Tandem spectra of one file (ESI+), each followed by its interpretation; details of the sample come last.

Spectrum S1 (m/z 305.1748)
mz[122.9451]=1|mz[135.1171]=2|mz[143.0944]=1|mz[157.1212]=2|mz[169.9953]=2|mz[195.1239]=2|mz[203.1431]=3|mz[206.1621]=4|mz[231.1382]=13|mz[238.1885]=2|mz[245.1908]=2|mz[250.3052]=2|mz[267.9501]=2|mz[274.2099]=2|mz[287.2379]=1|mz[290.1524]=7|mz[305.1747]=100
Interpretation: Ion formula C18H25O4+; adduct and structure open. This scan alone may not settle the call. It comes off at 23.2 min.
Peak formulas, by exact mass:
m/z 305.1747 C18H25O4+ (precursor)
m/z 290.1524 C17H22O4+•
m/z 231.1382 C15H19O2+
m/z 203.1431 C14H19O+
m/z 135.1171 C10H15+

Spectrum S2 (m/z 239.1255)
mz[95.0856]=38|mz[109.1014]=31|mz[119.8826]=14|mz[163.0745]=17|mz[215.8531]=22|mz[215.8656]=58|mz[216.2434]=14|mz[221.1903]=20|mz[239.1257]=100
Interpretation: Ion formula C11H20NaO4+; adduct and structure open. This ion alone may not settle the call. It comes off at 23.2 min.

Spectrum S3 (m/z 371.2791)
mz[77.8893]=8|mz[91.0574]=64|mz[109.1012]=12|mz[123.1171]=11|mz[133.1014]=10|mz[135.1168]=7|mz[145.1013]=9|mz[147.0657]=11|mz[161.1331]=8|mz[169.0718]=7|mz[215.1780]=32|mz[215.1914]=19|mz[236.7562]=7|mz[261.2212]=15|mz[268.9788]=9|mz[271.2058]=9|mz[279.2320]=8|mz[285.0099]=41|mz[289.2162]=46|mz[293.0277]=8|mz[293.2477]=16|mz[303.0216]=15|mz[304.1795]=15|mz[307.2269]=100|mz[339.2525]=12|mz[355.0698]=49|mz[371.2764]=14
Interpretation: C21H39O5+; most likely C21H38O5 as [M+H]+. No structure assigned. It comes off at 23.4 min.

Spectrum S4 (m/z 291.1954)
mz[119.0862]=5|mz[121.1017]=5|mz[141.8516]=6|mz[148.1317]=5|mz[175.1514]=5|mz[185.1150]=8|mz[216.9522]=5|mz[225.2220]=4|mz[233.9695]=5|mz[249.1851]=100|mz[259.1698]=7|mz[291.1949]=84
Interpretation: Ion formula probably C18H27O3+. It comes off at 23.4 min.
Peak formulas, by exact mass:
m/z 291.1949 C18H27O3+ (precursor)
m/z 259.1698 C17H23O2+
m/z 249.1851 C16H25O2+
m/z 121.1017 C9H13+
m/z 119.0862 C9H11+

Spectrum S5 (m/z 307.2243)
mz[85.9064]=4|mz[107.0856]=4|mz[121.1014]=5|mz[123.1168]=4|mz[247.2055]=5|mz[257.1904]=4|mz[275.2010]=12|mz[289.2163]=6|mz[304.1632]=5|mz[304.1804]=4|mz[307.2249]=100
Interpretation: Ion formula probably C17H32NaO3+. This ion alone may not settle the call. It comes off at 23.4 min.

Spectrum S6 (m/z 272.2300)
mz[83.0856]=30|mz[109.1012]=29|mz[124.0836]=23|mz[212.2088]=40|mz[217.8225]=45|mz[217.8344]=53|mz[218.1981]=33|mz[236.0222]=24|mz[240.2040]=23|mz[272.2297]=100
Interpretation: Ion formula probably C16H31O3+. What was isolated is the M+1 isotope of that ion. It comes off at 23.8 min.

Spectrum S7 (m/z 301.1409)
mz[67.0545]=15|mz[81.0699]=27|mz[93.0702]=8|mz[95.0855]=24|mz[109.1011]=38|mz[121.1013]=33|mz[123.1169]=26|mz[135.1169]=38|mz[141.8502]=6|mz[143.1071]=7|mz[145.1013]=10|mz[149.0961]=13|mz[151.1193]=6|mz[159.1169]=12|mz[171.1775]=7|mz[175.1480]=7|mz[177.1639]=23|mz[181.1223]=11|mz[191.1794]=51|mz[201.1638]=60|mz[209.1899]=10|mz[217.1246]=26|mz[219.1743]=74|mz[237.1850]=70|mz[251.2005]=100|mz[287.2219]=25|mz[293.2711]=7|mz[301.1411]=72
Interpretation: Ion formula probably C16H22NaO4+. This ion alone may not settle the call. It comes off at 24.0 min.

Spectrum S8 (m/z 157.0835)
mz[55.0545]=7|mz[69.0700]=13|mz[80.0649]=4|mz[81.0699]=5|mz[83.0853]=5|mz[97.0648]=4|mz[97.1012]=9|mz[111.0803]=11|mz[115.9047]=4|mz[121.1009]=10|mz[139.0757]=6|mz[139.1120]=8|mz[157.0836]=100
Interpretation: Ion formula probably C6H14NaO3+. This scan alone may not settle the call. It comes off at 24.0 min.

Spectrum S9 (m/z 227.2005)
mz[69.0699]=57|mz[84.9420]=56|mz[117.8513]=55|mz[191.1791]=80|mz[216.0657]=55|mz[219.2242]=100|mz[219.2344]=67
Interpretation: Ion formula probably C14H27O2+. It comes off at 24.6 min.

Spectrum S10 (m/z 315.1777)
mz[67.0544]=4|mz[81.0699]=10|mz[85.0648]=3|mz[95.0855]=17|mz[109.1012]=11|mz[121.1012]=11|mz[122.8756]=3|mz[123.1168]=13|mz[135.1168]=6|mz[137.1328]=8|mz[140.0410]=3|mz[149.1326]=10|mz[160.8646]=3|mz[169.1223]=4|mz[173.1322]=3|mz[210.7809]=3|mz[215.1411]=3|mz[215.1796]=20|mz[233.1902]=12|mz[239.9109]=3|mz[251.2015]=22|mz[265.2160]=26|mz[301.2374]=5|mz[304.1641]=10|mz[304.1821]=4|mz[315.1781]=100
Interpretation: Small ions: 173.1322 C13H17+, 149.1326 C11H17+, 137.1328 C10H17+, 135.1168 C10H15+, 123.1168 C9H15+, 121.1012 C9H13+, 109.1012 C8H13+, 95.0855 C7H11+, 85.0648 C5H9O+, 81.0699 C6H9+, 67.0544 C5H7+. No formula scored well. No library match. It comes off at 24.7 min.

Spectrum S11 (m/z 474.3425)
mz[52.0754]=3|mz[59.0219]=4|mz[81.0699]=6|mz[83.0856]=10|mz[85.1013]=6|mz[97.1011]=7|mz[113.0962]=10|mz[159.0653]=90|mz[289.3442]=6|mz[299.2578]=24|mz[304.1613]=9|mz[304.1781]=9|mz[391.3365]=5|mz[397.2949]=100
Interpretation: Ion formula probably C25H48NO7+. It comes off at 24.7 min.
Peak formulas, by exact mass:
m/z 397.2949 C23H41O5+
m/z 299.2578 C18H35O3+
m/z 159.0653 C7H11O4+
m/z 113.0962 C7H13O+
m/z 97.1011 C7H13+
m/z 85.1013 C6H13+
m/z 83.0856 C6H11+
m/z 81.0699 C6H9+

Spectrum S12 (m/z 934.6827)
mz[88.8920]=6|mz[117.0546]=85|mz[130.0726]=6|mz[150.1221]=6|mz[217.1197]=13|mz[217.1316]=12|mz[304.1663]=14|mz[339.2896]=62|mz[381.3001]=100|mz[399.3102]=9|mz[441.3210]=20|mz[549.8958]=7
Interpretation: C50H96NO14+; most likely C25H46O7 as [2M+NH4]+. No structure assigned. This ion alone may not settle the call. It comes off at 24.9 min.
Peak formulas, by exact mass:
m/z 441.3210 C25H45O6+
m/z 399.3102 C23H43O5+
m/z 381.3001 C23H41O4+
m/z 339.2896 C21H39O3+
m/z 304.1663 C18H24O4+•
m/z 117.0546 C5H9O3+

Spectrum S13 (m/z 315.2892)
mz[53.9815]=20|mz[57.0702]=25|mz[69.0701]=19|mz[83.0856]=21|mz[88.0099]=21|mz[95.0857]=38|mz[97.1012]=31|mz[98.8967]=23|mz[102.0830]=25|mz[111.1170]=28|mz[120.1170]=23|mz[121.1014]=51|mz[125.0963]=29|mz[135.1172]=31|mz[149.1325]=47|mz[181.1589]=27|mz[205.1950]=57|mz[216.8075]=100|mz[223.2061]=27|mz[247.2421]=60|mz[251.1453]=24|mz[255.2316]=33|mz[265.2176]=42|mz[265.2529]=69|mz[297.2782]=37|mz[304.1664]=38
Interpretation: C19H39O3+; most likely C19H38O3 as [M+H]+. No structure assigned. Class: Fatty Acyls. It comes off at 24.9 min.
Peak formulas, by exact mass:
m/z 297.2782 C19H37O2+
m/z 265.2529 C18H33O+
m/z 255.2316 C16H31O2+
m/z 247.2421 C18H31+
m/z 149.1325 C11H17+
m/z 135.1172 C10H15+
m/z 125.0963 C8H13O+
m/z 121.1014 C9H13+
m/z 111.1170 C8H15+
m/z 97.1012 C7H13+
m/z 95.0857 C7H11+
m/z 83.0856 C6H11+
m/z 69.0701 C5H9+
m/z 57.0702 C4H9+

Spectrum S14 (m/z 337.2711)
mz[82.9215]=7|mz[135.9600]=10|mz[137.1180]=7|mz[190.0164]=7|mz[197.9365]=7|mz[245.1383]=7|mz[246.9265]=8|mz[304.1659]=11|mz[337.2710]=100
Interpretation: Ion formula C19H38NaO3+; adduct and structure open. This ion alone may not settle the call. It comes off at 24.9 min.

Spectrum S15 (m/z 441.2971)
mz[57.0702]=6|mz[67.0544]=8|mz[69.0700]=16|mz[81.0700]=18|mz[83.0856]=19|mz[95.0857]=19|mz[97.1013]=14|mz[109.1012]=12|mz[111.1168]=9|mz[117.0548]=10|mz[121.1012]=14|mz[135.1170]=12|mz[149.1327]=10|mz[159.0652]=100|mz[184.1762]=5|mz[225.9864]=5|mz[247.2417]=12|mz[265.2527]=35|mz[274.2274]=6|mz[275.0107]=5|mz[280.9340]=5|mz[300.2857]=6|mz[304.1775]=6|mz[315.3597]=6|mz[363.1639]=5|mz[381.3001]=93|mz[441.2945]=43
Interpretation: C26H42NaO4+; most likely C26H42O4 as [M+Na]+. No structure assigned. Class: Benzene and substituted derivatives. This ion alone may not settle the call. It comes off at 25.1 min.
Peak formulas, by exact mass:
m/z 441.2945 C26H42NaO4+ (precursor)
m/z 381.3001 C23H41O4+
m/z 265.2527 C18H33O+
m/z 247.2417 C18H31+
m/z 159.0652 C7H11O4+
m/z 149.1327 C11H17+
m/z 135.1170 C10H15+
m/z 121.1012 C9H13+
m/z 117.0548 C5H9O3+
m/z 111.1168 C8H15+
m/z 109.1012 C8H13+
m/z 97.1013 C7H13+
m/z 95.0857 C7H11+
m/z 83.0856 C6H11+
m/z 81.0700 C6H9+
m/z 69.0700 C5H9+
m/z 67.0544 C5H7+
m/z 57.0702 C4H9+

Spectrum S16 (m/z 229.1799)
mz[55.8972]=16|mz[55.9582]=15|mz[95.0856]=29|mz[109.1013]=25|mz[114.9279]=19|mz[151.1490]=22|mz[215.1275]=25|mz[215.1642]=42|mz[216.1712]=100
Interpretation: C13H25O3+; most likely C13H24O3 as [M+H]+. No structure assigned. It comes off at 25.8 min.
Peak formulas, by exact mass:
m/z 215.1642 C12H23O3+
m/z 151.1490 C11H19+
m/z 109.1013 C8H13+
m/z 95.0856 C7H11+

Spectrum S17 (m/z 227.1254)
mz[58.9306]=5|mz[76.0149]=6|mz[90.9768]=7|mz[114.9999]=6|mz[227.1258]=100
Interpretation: Ion formula probably C10H20NaO4+. It comes off at 27.5 min.

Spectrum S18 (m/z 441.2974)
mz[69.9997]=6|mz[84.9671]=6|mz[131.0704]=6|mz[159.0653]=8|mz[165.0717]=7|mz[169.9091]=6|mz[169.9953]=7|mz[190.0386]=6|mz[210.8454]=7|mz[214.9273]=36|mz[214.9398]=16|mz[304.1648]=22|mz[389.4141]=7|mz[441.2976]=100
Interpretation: Ion formula C26H42NaO4+; adduct and structure open. This ion alone may not settle the call. It comes off at 27.6 min.

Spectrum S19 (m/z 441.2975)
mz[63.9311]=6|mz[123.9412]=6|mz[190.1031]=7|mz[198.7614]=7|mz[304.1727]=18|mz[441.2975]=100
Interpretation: Ion formula C26H42NaO4+; adduct and structure open. This ion alone may not settle the call. It comes off at 28.0 min.

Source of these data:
Listed for the study as a whole: Synechococcus, environmental samples
Acquired on: Q Exactive HF
Preparation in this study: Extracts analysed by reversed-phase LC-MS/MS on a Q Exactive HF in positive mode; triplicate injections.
Method: positive mode LC-MS/MS, Q Exactive HF
Data set: DOM Interlab-LCMS 2021 - Lab24
Accession: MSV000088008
